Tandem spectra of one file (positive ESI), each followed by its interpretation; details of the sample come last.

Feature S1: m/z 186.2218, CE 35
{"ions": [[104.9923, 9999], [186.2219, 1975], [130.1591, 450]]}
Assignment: Tentative composition C12H28N+. Some main peaks are unassigned, so the spectrum may be mixed. RT = 7.1 min

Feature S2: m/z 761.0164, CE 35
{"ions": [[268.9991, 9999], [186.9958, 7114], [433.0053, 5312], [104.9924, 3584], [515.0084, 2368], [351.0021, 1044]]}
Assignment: Probably not a sample metabolite as such: salt cluster ion, C18H27O18Na10+. (p = 0.63). RT = 7.0 min

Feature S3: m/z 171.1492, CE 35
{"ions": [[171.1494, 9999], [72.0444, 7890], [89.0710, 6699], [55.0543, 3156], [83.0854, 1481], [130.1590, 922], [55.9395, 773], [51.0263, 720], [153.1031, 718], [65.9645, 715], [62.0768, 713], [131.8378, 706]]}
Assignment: Ion C9H19N2O+, likely [M+H]+ of C9H18N2O; structure open. (p = 0.87). RT = 7.5 min.
Possible structures for C9H18N2O [M+H]+ (probability): 3-Cyclohexyl-1,1-dimethylurea, CN(C)C(=O)NC1CCCCC1 (14%); something else (86%)
Assigned peaks: 55.0543 C4H7+; 72.0444 C3H6NO+ loss of C6H13N; 83.0854 C6H11+ loss of C3H8N2O; 89.0710 C3H9N2O+ loss of C6H10; 171.1494 C9H19N2O+ precursor

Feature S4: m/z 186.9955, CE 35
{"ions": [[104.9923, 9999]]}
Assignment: Probably not a sample metabolite as such: salt cluster ion, C4H6O4Na3+. A better scan would help confirm this. (p = 0.93). RT = 7.0 min

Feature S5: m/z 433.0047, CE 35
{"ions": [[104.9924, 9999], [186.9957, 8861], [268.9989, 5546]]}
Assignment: Probably not a sample metabolite as such: salt cluster ion, C10H15O10Na6+. (p = 0.87). RT = 7.1 min

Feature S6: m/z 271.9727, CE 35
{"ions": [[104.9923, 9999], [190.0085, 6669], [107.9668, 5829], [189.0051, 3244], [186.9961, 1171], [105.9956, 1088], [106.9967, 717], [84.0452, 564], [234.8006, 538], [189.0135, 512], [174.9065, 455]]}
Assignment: Probably not a sample metabolite as such: salt cluster ion, C4H6NO7Na4+. (p = 0.97). RT = 7.1 min

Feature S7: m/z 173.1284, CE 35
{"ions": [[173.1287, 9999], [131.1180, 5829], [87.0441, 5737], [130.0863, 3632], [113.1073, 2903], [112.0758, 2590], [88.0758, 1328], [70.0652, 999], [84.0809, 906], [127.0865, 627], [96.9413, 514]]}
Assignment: Tentatively 1-[4-(2-hydroxyethyl)piperazin-1-yl]ethanone, CC(=O)N1CCN(CCO)CC1 or a related isomer (C8H16N2O2, [M+H]+). (p = 0.51). RT = 7.4 min.
Possible structures for C8H16N2O2 [M+H]+ (probability): 1-[4-(2-hydroxyethyl)piperazin-1-yl]ethanone, CC(=O)N1CCN(CCO)CC1 (40%); 2-piperazin-1-ylethyl acetate, CC(=O)OCCN1CCNCC1 (11%); something else (49%)
Assigned peaks: 70.0652 C4H8N+; 84.0809 C5H10N+ loss of C3H7NO2; 87.0441 C4H7O2+ loss of C4H10N2; 88.0758 C4H10NO+ loss of C4H7NO; 112.0758 C6H10NO+ loss of C2H7NO; 113.1073 C6H13N2+ loss of C2H4O2; 127.0865 C6H11N2O+ loss of C2H6O; 130.0863 C6H12NO2+ loss of C2H5N; 131.1180 C6H15N2O+ loss of C2H2O; 173.1287 C8H17N2O2+ precursor

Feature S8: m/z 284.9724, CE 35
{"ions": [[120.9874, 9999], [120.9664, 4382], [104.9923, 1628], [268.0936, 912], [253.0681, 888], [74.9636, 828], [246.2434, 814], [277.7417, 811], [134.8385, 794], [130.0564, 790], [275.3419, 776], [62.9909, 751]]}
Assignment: Likely inorganic or metal-containing ion. (p = 0.80). RT = 7.1 min

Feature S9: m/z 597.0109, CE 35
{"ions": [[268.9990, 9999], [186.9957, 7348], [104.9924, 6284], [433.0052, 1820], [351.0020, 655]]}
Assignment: Probably not a sample metabolite as such: salt cluster ion, C14H21O14Na8+. (p = 0.94). RT = 7.1 min

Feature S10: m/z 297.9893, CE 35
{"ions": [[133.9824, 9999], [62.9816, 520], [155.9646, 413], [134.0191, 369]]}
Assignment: Ranked ion formulas (unconfirmed): C6H9N3O7PS+ 0.17; C12H13BrNOS+ 0.16. RT = 7.0 min

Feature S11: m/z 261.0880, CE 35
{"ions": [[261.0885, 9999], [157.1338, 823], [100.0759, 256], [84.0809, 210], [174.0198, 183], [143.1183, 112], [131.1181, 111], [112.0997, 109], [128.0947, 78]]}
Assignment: [M+Na]+ of C8H18N2O4S, probably 4-(2-Hydroxyethyl)-1-piperazineethanesulfonic acid, O=S(=O)(O)CCN1CCN(CCO)CC1. (p = 0.88). RT = 7.3 min.
Possible structures for C8H18N2O4S [M+Na]+ (probability): 4-(2-Hydroxyethyl)-1-piperazineethanesulfonic acid, O=S(=O)(O)CCN1CCN(CCO)CC1 (88%); something else (12%)
Assigned peaks: 84.0809 C5H10N+; 100.0759 C5H10NO+; 131.1181 C6H15N2O+ (piece *N1CCN(CCO)CC1); 143.1183 C7H15N2O+ (piece *CN1CCN(CCO)CC1); 157.1338 C8H17N2O+ (piece *CCN1CCN(CCO)CC1); 174.0198 C4H9NNaO3S+ loss of C4H9NO; 261.0885 C8H18N2NaO4S+ precursor

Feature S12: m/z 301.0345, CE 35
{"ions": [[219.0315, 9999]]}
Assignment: Ranked ion formulas (unconfirmed): C13H9ClF3N2O+ 0.12. RT = 7.2 min

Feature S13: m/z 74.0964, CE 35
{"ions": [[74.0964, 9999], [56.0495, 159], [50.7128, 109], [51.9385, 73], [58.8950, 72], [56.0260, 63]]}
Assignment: The ion is C4H12N+. May be an in-source fragment. RT = 7.5 min

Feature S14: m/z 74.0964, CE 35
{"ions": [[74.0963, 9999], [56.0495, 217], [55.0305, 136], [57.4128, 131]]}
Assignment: Tentative composition C4H12N+. A better scan would help confirm this. RT = 7.1 min

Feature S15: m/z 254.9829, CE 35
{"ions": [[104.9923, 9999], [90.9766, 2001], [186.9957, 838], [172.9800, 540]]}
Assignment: Probably not a sample metabolite as such: salt cluster ion, C5H7O6Na4+. (p = 0.97). RT = 7.0 min

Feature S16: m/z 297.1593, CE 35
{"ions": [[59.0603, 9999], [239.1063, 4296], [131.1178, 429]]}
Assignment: Ranked ion formulas (unconfirmed): C18H21N2O2+ 0.58. If right, neutral C18H20N2O2, [M+H]+. If C18H21N2O2+: fragments: 239.1063 C16H15O2+, 131.1178 C6H15N2O+, 59.0603 C2H7N2+. RT = 7.4 min

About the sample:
Organism: Homo sapiens
Instrument: Thermo Orbitrap Fusion Lumos Tribrid
Sample metadata: clinical group: leukemia; method: HILIC positive mode; material: pre-infusion CD19 CAR-T cells; sample source: CAR-T cells; outcome: Long term responders
Title: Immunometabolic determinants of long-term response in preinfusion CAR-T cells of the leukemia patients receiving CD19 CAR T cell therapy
